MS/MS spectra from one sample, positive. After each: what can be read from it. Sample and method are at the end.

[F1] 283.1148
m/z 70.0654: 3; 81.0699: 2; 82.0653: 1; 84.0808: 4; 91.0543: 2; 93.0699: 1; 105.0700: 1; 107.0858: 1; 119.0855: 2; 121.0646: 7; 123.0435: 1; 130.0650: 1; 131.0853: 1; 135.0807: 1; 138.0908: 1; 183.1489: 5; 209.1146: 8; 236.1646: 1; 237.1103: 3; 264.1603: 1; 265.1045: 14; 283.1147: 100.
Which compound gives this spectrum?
Mass differences fit H2O to 265.1045, CH2O2 to 237.1103, C2H2O3 to 209.1146. Fragments with one fitting formula: 131.0853 C10H11+, 130.0650 C9H8N+, 121.0646 C8H9O+, 119.0855 C9H11+, 107.0858 C8H11+, 105.0700 C8H9+, 93.0699 C7H9+, 91.0543 C7H7+, 84.0808 C5H10N+, 82.0653 C5H8N+, 81.0699 C6H9+, 70.0654 C4H8N+. Often a marker: 84.0808 (lysine or pipecolate immonium), 70.0654 (proline immonium); isomers are possible. RT 183 s.

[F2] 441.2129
m/z 55.0547: 6 "C4H7+"; 70.0654: 5 "C4H8N+"; 72.0809: 9 "C4H10N+"; 86.0964: 3 "C5H12N+"; 97.0760: 23 "C5H9N2+"; 98.0599: 63 "C5H8NO+"; 107.0490: 3 "C7H7O+"; 114.1024: 12 "C5H12N3+"; 115.0864: 16 "C5H11N2O+"; 131.1290: 5 "C5H15N4+"; 140.0817: 7 "C6H10N3O+"; 157.1084: 21 "C6H13N4O+"; 173.0600: 4 "C11H9O2+"; 176.1069: 4 "C11H14NO+"; 223.0752: 3 "C15H11O2+"; 225.0908: 44 "C15H13O2+"; 226.0947: 3; 267.1009: 22 "C17H15O3+ loss of C6H14N4O2"; 283.0952: 3; 285.1115: 18 "C17H17O4+ loss of C6H12N4O"; 424.1859: 3 "C23H26N3O5+ loss of NH3"; 441.2123: 100 "C23H29N4O5+ precursor".
What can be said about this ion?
C23H29N4O5+; most likely C23H28N4O5 as [M+H]+. No structure assigned. RT 183 s.
Structure candidates for C23H28N4O5 [M+H]+, most likely first: N=C(N)NCCCCNC(=O)C1c2cc(CCC(=O)O)ccc2OC1c1ccc(O)cc1 (in silico) (0.13); N=C(N)NCCCCNC(=O)C1C(c2ccc(O)cc2)C(C(=O)O)C1c1ccc(O)cc1 (in silico) (0.03); something else (0.84)

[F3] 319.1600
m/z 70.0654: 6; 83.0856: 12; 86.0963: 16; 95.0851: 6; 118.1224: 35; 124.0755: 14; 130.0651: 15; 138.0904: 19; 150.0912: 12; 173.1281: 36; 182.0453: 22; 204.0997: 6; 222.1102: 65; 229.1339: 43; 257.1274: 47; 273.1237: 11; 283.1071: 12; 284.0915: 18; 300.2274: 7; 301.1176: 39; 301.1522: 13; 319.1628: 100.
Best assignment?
Fragments with one fitting formula: 150.0912 C9H12NO+, 130.0651 C9H8N+, 124.0755 C7H10NO+, 118.1224 C6H16NO+, 95.0851 C7H11+, 86.0963 C5H12N+, 83.0856 C6H11+, 70.0654 C4H8N+. Often a marker: 130.0651 (indole methylene), 86.0963 (leucine or isoleucine immonium); isomers are possible. RT 184 s.

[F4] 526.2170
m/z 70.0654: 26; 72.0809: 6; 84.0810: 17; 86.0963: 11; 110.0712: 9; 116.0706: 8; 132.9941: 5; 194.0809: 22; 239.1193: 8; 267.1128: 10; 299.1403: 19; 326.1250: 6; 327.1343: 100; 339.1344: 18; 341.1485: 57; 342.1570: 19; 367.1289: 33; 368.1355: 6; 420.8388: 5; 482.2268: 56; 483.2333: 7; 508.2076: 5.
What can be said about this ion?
Mass differences fit CO2 to 482.2268. Fragments with one fitting formula: 116.0706 C5H10NO2+, 110.0712 C5H8N3+, 86.0963 C5H12N+, 84.0810 C5H10N+, 72.0809 C4H10N+, 70.0654 C4H8N+. Often a marker: 84.0810 (lysine or pipecolate immonium), 70.0654 (proline immonium); isomers are possible. Formula candidates: C27H32N3O8+ (score 0.39, explains 94%). RT 184 s.

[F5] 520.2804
m/z 70.0654: 6 "C4H8N+"; 84.0808: 5 "C5H10N+"; 86.0964: 6 "C5H12N+"; 100.0756: 5 "C5H10NO+"; 107.0490: 21 "C7H7O+"; 112.1122: 12 "C7H14N+"; 116.0705: 7 "C5H10NO2+"; 118.0860: 14 "C5H12NO2+"; 149.0604: 9 "C9H9O2+"; 206.1174: 100 "C12H16NO2+"; 220.1331: 19 "C13H18NO2+"; 231.1701: 7 "C11H23N2O3+"; 277.1909: 8 "C16H25N2O2+"; 425.2440: 15 "C25H33N2O4+ loss of C5H5NO"; 520.2801: 35 "C30H38N3O5+ precursor".
Annotation?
Best ion formula, uncertain: C30H38N3O5+. This scan alone may not settle the call. RT 184 s.

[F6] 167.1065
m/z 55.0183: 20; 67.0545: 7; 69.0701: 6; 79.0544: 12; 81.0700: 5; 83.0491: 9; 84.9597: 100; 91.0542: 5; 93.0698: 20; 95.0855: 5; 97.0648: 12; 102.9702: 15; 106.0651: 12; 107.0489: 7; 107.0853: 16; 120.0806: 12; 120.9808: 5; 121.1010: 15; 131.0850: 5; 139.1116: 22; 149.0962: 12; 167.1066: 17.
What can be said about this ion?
Mass differences fit H2O to 149.0962, CO to 139.1116, CH2O2 to 121.1010, C2H4O2 to 107.0853. Fragments with one fitting formula: 149.0962 C10H13O+, 139.1116 C9H15O+, 121.1010 C9H13+, 120.0806 C8H10N+, 107.0853 C8H11+, 107.0489 C7H7O+, 106.0651 C7H8N+, 97.0648 C6H9O+, 95.0855 C7H11+, 93.0698 C7H9+, 91.0542 C7H7+, 83.0491 C5H7O+, 81.0700 C6H9+, 79.0544 C6H7+, 69.0701 C5H9+, 67.0545 C5H7+, 55.0183 C3H3O+. RT 184 s.

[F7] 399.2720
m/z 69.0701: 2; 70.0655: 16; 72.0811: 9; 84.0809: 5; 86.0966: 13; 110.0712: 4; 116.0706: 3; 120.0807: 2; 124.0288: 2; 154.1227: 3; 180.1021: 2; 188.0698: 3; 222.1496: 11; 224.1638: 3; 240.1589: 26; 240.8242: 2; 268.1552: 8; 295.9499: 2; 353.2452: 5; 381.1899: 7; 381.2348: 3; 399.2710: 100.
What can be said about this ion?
Fragments with one fitting formula: 154.1227 C9H16NO+, 120.0807 C8H10N+, 116.0706 C5H10NO2+, 110.0712 C5H8N3+, 86.0966 C5H12N+, 84.0809 C5H10N+, 72.0811 C4H10N+, 70.0655 C4H8N+, 69.0701 C5H9+. Often a marker: 110.0712 (histidine immonium), 86.0966 (leucine or isoleucine immonium), 84.0809 (lysine or pipecolate immonium); isomers are possible. RT 185 s.

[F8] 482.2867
m/z 70.0655: 12 "C4H8N+"; 72.0811: 6 "C4H10N+"; 84.0809: 7 "C5H10N+"; 86.0968: 11 "C5H12N+"; 95.0605: 4 "C5H7N2+"; 109.0646: 7 "C7H9O+"; 110.0712: 68 "C5H8N3+"; 112.0873: 4 "C5H10N3+"; 156.0768: 64 "C6H10N3O2+"; 194.0809: 6 "C10H12NO3+"; 269.1902: 11 "C19H25O+"; 287.2002: 44 "C19H27O2+ loss of C5H13N3O5"; 288.2032: 6; 299.1417: 5; 305.2119: 5 "C19H29O3+ loss of C5H11N3O4"; 327.1339: 26; 341.1493: 21; 342.1576: 5; 418.2715: 7 "C23H36N3O4+ loss of CH2O2 + H2O"; 436.2817: 14 "C23H38N3O5+ loss of CH2O2"; 464.2733: 10 "C24H38N3O6+ loss of H2O"; 482.2863: 100 "C24H40N3O7+ precursor".
What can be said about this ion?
Best ion formula, uncertain: C24H40N3O7+. This scan alone may not settle the call. RT 185 s.

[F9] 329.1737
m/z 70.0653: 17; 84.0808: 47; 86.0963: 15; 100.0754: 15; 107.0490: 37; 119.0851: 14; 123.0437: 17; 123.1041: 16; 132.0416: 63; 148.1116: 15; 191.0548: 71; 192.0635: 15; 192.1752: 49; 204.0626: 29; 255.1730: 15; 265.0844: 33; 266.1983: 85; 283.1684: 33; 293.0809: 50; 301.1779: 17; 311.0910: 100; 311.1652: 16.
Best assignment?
Mass differences fit CH2O2 to 283.1684, C2H2O3 to 255.1730. Fragments with one fitting formula: 148.1116 C10H14N+, 119.0851 C9H11+, 107.0490 C7H7O+, 86.0963 C5H12N+, 84.0808 C5H10N+, 70.0653 C4H8N+. Often a marker: 84.0808 (lysine or pipecolate immonium), 70.0653 (proline immonium); isomers are possible. RT 185 s.

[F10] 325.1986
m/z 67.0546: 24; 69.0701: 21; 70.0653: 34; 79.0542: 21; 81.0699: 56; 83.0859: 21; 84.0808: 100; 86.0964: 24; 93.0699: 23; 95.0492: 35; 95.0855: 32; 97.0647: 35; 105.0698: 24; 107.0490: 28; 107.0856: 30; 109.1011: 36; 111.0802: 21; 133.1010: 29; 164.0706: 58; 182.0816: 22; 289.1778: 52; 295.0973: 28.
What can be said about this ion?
Mass differences fit 2 H2O to 289.1778. Fragments with one fitting formula: 133.1010 C10H13+, 111.0802 C7H11O+, 109.1011 C8H13+, 107.0856 C8H11+, 107.0490 C7H7O+, 105.0698 C8H9+, 97.0647 C6H9O+, 95.0855 C7H11+, 95.0492 C6H7O+, 93.0699 C7H9+, 86.0964 C5H12N+, 84.0808 C5H10N+, 83.0859 C6H11+, 81.0699 C6H9+, 79.0542 C6H7+, 70.0653 C4H8N+, 69.0701 C5H9+, 67.0546 C5H7+. Often a marker: 86.0964 (leucine or isoleucine immonium), 84.0808 (lysine or pipecolate immonium), 70.0653 (proline immonium); isomers are possible. RT 186 s.

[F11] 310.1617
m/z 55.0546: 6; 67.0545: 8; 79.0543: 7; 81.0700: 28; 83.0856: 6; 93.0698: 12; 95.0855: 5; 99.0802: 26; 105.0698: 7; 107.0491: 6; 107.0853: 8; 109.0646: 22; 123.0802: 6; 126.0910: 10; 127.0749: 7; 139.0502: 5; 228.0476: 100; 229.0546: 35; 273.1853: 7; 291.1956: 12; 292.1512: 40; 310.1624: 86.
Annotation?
Ion formula C14H25NNaO5+; adduct and structure open. Another ion of the same compound would help confirm this. RT 186 s.

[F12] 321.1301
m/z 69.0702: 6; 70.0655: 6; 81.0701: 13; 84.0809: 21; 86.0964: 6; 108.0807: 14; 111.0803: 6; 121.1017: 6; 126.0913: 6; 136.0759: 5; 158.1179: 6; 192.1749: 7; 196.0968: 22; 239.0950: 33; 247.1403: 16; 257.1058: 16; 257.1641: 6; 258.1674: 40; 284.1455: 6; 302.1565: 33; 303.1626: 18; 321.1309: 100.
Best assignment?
Fragments with one fitting formula: 158.1179 C8H16NO2+, 126.0913 C7H12NO+, 121.1017 C9H13+, 111.0803 C7H11O+, 108.0807 C7H10N+, 86.0964 C5H12N+, 84.0809 C5H10N+, 81.0701 C6H9+, 70.0655 C4H8N+, 69.0702 C5H9+. Often a marker: 86.0964 (leucine or isoleucine immonium), 84.0809 (lysine or pipecolate immonium); isomers are possible. RT 187 s.

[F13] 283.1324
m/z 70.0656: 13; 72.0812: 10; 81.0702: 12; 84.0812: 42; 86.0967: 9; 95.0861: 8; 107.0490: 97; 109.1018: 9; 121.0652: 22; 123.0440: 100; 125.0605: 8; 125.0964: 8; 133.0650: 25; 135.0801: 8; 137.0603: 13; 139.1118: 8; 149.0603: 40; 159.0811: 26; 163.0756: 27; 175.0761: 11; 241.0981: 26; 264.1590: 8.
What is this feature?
Fragments with one fitting formula: 139.1118 C9H15O+, 137.0603 C8H9O2+, 125.0964 C8H13O+, 123.0440 C7H7O2+, 121.0652 C8H9O+, 109.1018 C8H13+, 107.0490 C7H7O+, 95.0861 C7H11+, 86.0967 C5H12N+, 84.0812 C5H10N+, 81.0702 C6H9+, 72.0812 C4H10N+, 70.0656 C4H8N+. Often a marker: 84.0812 (lysine or pipecolate immonium); isomers are possible. RT 187 s.

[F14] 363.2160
m/z 91.0541: 6 "C7H7+"; 105.0698: 14 "C8H9+"; 119.0854: 6 "C9H11+"; 147.1166: 36 "C11H15+"; 175.1113: 5 "C12H15O+ loss of C9H16O4"; 193.1221: 100 "C12H17O2+ loss of C9H14O3"; 194.1254: 5; 345.2056: 4 "C21H29O4+ loss of H2O"; 363.2175: 31 "C21H31O5+ precursor".
What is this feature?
C21H31O5+; most likely C21H30O5 as [M+H]+. No structure assigned. RT 187 s.

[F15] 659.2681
m/z 70.0655: 6 "C4H8N+"; 86.0965: 5 "C5H12N+"; 162.0524: 5 "C7H9NNaO2+"; 163.0603: 70 "C6H11O5+"; 188.0677: 4 "C9H11NNaO2+"; 291.1469: 16 "C17H20N2NaO+"; 309.1198: 14; 329.1471: 41 "C16H22N2NaO4+"; 333.1206: 17; 334.1272: 6; 335.1360: 100; 336.1419: 17; 474.1987: 31 "C25H29N3NaO5+ loss of C8H11NO4"; 475.2068: 5; 615.2780: 79 "C32H40N4NaO7+ loss of CO2"; 616.2791: 5.
What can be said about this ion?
Best ion formula, uncertain: C33H40N4NaO9+. Likely class: Tetrapyrroles and derivatives. RT 189 s.

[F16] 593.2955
m/z 122.0601: 6 "C7H8NO+"; 136.0758: 6 "C8H10NO+"; 140.0705: 30 "C7H10NO2+"; 148.0755: 30 "C9H10NO+"; 164.0705: 57 "C9H10NO2+"; 166.0861: 45 "C9H12NO2+"; 192.1019: 6 "C11H14NO2+"; 218.0825: 5; 261.1233: 7 "C14H17N2O3+"; 287.1383: 26 "C16H19N2O3+"; 307.1653: 17 "C16H23N2O4+"; 311.1384: 86 "C18H19N2O3+"; 312.1438: 20; 313.1538: 20 "C18H21N2O3+"; 452.2174: 100 "C25H30N3O5+ loss of C7H11NO2"; 453.2195: 14.
Which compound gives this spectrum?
C32H41N4O7+; most likely C32H40N4O7 as [M+H]+. No structure assigned. Likely class: Tetrapyrroles and derivatives. RT 189 s.

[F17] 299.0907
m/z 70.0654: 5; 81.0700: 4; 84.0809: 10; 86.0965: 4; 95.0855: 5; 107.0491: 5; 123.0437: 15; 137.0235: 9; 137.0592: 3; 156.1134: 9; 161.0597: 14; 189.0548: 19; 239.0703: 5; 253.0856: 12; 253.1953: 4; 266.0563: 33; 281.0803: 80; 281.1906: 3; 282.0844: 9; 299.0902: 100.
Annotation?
Mass differences fit H2O to 281.0803, CH2O2 to 253.0856. Fragments with one fitting formula: 107.0491 C7H7O+, 95.0855 C7H11+, 84.0809 C5H10N+, 81.0700 C6H9+, 70.0654 C4H8N+. RT 190 s.

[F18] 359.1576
m/z 86.0964: 7 "C5H12N+"; 118.0860: 2 "C5H12NO2+"; 146.0575: 3 "C7H9NNaO+"; 199.1798: 2; 204.0629: 46 "C9H11NNaO3+ loss of C8H13NO2"; 205.0678: 2; 206.0421: 12 "C8H9NNaO4+ loss of C9H15NO"; 221.0657: 3; 327.1300: 4 "C16H20N2NaO4+ loss of CH4O"; 359.1574: 100 "C17H24N2NaO5+ precursor".
Which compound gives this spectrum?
Best ion formula, uncertain: C17H24N2NaO5+. RT 190 s.

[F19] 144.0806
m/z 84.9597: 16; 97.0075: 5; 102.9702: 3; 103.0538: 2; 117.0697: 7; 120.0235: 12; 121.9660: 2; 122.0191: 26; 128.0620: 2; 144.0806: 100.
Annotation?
Ion formula C10H10N+; adduct and structure open. Another ion of the same compound would help confirm this. RT 190 s.

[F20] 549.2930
m/z 70.0654: 6 "C4H8N+"; 72.0808: 4 "C4H10N+"; 84.0809: 11 "C5H10N+"; 86.0964: 27 "C5H12N+"; 100.0757: 36 "C5H10NO+"; 110.0714: 15 "C5H8N3+"; 116.0706: 71 "C5H10NO2+"; 120.0806: 37 "C8H10N+"; 146.0811: 100 "C6H12NO3+"; 156.0773: 4 "C6H10N3O2+"; 176.9976: 4; 259.1649: 50 "C12H23N2O4+"; 263.1385: 58 "C14H19N2O3+"; 287.1601: 43 "C13H23N2O5+"; 436.4897: 4.
Best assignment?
C27H41N4O8+; most likely C27H40N4O8 as [M+H]+. No structure assigned. RT 190 s.

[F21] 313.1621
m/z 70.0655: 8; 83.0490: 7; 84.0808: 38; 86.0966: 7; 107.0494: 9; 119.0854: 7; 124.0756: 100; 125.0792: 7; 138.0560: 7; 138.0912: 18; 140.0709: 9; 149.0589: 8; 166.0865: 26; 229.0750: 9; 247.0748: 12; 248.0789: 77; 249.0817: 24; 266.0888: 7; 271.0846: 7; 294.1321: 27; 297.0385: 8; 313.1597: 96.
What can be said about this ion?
Fragments with one fitting formula: 166.0865 C9H12NO2+, 140.0709 C7H10NO2+, 138.0912 C8H12NO+, 124.0756 C7H10NO+, 119.0854 C9H11+, 107.0494 C7H7O+, 86.0966 C5H12N+, 84.0808 C5H10N+, 83.0490 C5H7O+, 70.0655 C4H8N+. Often a marker: 84.0808 (lysine or pipecolate immonium); isomers are possible. RT 190 s.

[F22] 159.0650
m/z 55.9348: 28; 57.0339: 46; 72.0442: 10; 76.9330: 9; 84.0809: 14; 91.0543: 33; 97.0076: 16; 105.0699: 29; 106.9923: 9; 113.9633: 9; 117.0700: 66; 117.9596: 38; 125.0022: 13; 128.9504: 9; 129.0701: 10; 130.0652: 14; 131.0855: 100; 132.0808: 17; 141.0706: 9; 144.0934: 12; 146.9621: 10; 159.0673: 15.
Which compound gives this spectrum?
Fragments with one fitting formula: 105.0699 C8H9+, 91.0543 C7H7+, 57.0339 C3H5O+. Often a marker: 91.0543 (benzyl or tropylium); isomers are possible. RT 190 s.

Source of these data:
Organism: Mus musculus
Mass spectrometer: Q Exactive
Method: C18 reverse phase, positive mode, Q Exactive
Sleep: ad libitum
Material: stool
Strain: C57BL/6N
Treatment: BBS (control)
Time: pre sleep deprivation
Latitude and longitude as deposited: 42.06 N, 87.67 W
Extract: methanol-water (1:1)
Dataset: ONR Primary - Stool
MassIVE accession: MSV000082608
